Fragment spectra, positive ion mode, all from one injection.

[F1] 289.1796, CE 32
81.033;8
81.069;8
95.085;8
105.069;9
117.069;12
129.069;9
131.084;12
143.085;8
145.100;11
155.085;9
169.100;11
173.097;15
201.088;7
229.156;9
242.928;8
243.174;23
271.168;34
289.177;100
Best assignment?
Neutral losses: H2O to 271.168, CH2O2 to 243.174. By mass alone: 105.069 C8H9+, 81.033 C5H5O+. Formula: undetermined. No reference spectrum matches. RT = 9.7 min

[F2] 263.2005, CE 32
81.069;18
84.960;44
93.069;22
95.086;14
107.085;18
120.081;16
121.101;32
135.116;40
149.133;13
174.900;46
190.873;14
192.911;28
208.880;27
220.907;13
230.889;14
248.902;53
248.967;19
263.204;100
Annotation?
By mass alone: 135.116 C10H15+, 121.101 C9H13+, 81.069 C6H9+. Formula: undetermined. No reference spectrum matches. The spectrum may be mixed. RT = 9.7 min

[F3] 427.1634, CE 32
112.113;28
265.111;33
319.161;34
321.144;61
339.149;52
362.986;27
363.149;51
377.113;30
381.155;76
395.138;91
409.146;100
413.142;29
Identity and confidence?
Neutral losses: CH4O to 395.138, CH2O2 + H2O to 363.149, C6H10O5 to 265.111. Tentative composition C21H28KN2O5+. Another ion of the same compound would help confirm this. The spectrum may be mixed. RT = 9.7 min

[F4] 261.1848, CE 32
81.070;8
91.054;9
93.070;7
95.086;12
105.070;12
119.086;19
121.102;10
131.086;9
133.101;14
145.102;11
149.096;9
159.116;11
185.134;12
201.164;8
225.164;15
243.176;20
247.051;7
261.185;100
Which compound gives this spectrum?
Neutral losses: 2 H2O to 225.164, C2H4O2 to 201.164. The ion is C17H25O2+. (p = 0.99). RT = 9.7 min

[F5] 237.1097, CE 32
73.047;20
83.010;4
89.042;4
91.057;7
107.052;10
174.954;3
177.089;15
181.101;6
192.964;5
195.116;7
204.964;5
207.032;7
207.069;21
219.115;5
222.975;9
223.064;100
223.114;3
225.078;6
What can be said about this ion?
Likely siloxane background ion. (p = 0.95) The spectrum may be mixed. RT = 9.7 min

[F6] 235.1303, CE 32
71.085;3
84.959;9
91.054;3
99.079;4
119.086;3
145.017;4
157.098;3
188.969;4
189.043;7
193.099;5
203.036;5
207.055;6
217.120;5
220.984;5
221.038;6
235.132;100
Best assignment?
Neutral losses: H2O to 217.120. Tentative composition C12H20NaO3+. Another ion of the same compound would help confirm this. RT = 9.7 min

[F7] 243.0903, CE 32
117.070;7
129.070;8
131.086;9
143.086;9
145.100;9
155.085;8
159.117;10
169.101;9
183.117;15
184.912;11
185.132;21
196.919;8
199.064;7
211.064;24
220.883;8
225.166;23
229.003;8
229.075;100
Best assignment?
Likely metal adduct ion. This scan alone may not settle the call. (p = 0.87) The spectrum may be mixed. RT = 9.7 min

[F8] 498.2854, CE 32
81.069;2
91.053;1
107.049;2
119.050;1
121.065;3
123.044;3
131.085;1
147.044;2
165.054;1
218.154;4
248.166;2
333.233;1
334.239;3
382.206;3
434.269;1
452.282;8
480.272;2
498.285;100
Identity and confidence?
Neutral losses: CH2O2 + H2O to 434.269. C29H40NO6+; most likely C29H39NO6 as [M+H]+. No structure assigned. (p = 0.75). RT = 9.7 min

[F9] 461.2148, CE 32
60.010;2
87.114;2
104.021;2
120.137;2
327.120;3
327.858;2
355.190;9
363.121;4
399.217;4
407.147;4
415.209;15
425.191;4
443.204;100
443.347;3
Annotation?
Neutral losses: H2O to 443.204, CH2O2 to 415.209. Ranked ion formulas (unconfirmed): C23H34NaO8+ (score 0.76, explains 58%). The first would be C23H34O8 as [M+Na]+. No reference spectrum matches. RT = 9.7 min

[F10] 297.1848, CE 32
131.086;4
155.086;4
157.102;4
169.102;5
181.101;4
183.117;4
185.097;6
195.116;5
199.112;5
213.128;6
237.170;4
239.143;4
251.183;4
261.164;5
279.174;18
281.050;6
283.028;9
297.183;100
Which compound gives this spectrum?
Neutral losses: H2O to 279.174, 2 H2O to 261.164. By mass alone: 169.102 C13H13+, 157.102 C12H13+, 155.086 C12H11+. Formula: undetermined. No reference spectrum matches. RT = 9.7 min

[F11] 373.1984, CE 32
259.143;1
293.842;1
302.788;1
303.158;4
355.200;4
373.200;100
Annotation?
Tentative composition C20H30NaO5+. RT = 9.7 min

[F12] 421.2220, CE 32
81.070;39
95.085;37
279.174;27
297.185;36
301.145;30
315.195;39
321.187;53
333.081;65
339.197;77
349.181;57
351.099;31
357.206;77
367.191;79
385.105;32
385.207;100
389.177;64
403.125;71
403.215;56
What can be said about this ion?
Neutral losses: 3 H2O to 367.191, CH2O2 + H2O to 357.206. Tentative composition C23H33O7+. RT = 9.7 min

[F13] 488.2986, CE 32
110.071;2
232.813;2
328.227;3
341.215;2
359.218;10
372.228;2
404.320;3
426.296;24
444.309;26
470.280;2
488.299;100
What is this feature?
Neutral losses: CO2 to 444.309. Fragment formulas: 444.309 C25H43NNaO4+, 328.227 C21H30NO2+. C26H43NNaO6+; most likely C26H43NO6 as [M+Na]+. No structure assigned. RT = 9.7 min

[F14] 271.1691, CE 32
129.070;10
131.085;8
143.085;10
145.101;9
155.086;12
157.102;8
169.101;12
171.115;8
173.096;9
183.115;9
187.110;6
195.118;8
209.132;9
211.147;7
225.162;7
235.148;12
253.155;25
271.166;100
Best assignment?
Neutral losses: 2 H2O to 235.148, C2H4O2 to 211.147. By mass alone: 169.101 C13H13+, 155.086 C12H11+, 129.070 C10H9+. Formula: undetermined. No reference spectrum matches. RT = 9.7 min

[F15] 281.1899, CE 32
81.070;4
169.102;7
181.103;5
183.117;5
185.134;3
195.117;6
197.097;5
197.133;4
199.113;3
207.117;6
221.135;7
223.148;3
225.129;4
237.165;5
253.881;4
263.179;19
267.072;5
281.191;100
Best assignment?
Neutral losses: H2O to 263.179, C4H8 to 225.129. Tentative composition C20H25O+. (p = 0.79). RT = 9.7 min

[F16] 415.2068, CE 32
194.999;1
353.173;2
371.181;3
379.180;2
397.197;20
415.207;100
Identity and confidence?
Neutral losses: H2O to 397.197. Formula: undetermined. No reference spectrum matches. RT = 9.7 min

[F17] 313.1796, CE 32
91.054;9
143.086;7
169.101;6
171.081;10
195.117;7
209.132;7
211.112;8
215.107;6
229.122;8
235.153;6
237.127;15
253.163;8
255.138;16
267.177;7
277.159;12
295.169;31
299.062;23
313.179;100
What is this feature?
Neutral losses: H2O to 295.169, 2 H2O to 277.159. By mass alone: 169.101 C13H13+, 143.086 C11H11+, 91.054 C7H7+. Commonly read as 91.054 (benzyl or tropylium), though other structures fit. Formula: undetermined. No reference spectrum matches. RT = 9.7 min

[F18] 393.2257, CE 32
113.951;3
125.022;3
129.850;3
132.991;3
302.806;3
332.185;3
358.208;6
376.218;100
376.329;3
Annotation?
The ion is C20H34NaO6+. This scan alone may not settle the call. Much of the strong signal is not assigned to this ion. RT = 9.7 min

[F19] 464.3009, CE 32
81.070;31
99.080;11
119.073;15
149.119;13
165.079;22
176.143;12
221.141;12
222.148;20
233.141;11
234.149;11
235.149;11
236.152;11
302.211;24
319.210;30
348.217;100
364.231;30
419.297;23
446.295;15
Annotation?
By mass alone: 99.080 C6H11O+, 81.070 C6H9+. Formula: undetermined. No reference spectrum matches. RT = 9.7 min

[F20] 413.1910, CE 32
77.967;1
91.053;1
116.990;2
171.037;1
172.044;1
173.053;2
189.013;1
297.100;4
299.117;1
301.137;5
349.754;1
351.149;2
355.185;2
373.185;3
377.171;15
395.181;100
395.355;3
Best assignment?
Neutral losses: H2O to 395.181, 2 H2O to 377.171. Formula: undetermined. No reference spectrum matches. RT = 9.7 min

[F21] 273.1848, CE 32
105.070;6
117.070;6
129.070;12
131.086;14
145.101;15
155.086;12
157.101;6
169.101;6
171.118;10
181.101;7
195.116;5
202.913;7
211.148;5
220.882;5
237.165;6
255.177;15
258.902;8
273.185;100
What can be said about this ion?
The ion is C18H25O2+. (p = 1.00). RT = 9.7 min

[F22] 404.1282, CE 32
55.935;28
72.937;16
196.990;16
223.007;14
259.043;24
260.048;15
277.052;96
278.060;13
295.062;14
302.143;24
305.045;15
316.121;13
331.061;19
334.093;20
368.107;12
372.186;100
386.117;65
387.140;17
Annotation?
Likely iron adduct ion: FeC17H31NO4Cl+. (p = 0.81). RT = 9.7 min

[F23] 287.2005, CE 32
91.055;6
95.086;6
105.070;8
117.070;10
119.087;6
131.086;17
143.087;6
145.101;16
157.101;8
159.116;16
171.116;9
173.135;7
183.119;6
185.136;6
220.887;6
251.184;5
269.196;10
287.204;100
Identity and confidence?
By mass alone: 145.101 C11H13+, 117.070 C9H9+, 105.070 C8H9+. Formula: undetermined. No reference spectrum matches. RT = 9.7 min

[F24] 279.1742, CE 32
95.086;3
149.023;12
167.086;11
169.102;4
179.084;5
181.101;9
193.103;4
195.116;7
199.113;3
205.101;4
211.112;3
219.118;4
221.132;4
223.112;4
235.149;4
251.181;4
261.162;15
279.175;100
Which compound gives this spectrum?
Neutral losses: C4H8 to 223.112, C5H8 to 211.112. The ion is C20H23O+. (p = 0.97). RT = 9.7 min

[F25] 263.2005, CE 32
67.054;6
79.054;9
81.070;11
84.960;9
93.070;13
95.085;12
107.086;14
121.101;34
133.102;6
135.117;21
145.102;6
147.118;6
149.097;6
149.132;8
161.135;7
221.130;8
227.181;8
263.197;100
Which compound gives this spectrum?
Ranked ion formulas (unconfirmed): C17H27O2+ (score 0.84, explains 62%). Under C17H27O2+: fragments: 135.117 C10H15+, 121.101 C9H13+, 107.086 C8H11+, 95.085 C7H11+, 93.070 C7H9+, 81.070 C6H9+. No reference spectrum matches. The spectrum may be mixed. RT = 9.7 min

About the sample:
Mass spectrometer: Thermo Q Exactive HF-X Orbitrap
This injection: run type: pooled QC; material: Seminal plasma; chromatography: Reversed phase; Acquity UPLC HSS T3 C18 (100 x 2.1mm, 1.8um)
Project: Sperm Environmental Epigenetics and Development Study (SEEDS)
